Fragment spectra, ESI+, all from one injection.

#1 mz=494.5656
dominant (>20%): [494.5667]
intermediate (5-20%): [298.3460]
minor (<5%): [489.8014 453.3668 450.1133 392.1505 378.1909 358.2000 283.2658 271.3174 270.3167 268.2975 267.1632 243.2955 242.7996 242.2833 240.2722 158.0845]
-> Best ion formula, uncertain: C34H72N+. RT = 9.0 min

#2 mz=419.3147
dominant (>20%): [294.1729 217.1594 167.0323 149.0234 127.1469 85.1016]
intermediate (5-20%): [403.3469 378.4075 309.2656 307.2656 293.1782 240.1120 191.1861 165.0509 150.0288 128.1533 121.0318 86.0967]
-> Small ions: 86.0967 C5H12N+, 85.1016 C6H13+. RT = 9.0 min

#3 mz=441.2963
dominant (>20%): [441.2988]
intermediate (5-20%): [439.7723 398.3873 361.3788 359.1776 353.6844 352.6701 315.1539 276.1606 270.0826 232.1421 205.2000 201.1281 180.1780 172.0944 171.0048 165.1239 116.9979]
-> Best ion formula, uncertain: C26H42NaO4+. A better scan would help confirm this. RT = 9.0 min

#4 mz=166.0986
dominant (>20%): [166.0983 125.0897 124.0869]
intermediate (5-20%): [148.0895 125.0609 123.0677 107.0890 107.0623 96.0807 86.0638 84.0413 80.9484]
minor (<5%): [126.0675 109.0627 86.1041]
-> Best ion formula, uncertain: C8H12N3O+. A better scan would help confirm this. RT = 9.0 min

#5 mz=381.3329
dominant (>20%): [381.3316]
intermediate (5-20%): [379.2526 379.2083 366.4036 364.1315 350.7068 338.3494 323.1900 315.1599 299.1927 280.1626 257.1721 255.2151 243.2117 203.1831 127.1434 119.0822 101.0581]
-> Best ion formula, uncertain: C22H46NaO3+. This ion alone may not settle the call. RT = 8.9 min

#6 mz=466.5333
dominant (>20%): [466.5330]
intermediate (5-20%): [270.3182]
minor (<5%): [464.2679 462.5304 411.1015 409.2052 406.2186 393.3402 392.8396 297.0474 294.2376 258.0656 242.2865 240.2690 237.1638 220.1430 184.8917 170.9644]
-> Best ion formula, uncertain: C32H68N+. A better scan would help confirm this. RT = 9.1 min

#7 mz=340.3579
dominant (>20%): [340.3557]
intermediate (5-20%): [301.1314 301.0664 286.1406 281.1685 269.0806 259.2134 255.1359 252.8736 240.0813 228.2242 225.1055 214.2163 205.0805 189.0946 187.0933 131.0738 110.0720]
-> Best ion formula, uncertain: C22H46NO+. A better scan would help confirm this. RT = 9.2 min

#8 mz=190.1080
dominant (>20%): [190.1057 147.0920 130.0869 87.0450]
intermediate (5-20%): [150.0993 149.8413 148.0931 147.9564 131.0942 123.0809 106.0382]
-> Mass differences fit C2H4O2 to 130.0869. Small ions: 130.0869 C6H12NO2+, 123.0809 C8H11O+, 87.0450 C4H7O2+. RT = 9.0 min

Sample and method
Organism or sample type: Homo sapiens
Acquired on: maXis
Preparation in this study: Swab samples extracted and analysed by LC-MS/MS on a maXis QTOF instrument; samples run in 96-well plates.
Material: skin of right hand
Data set: Amazon skin and environmental samples
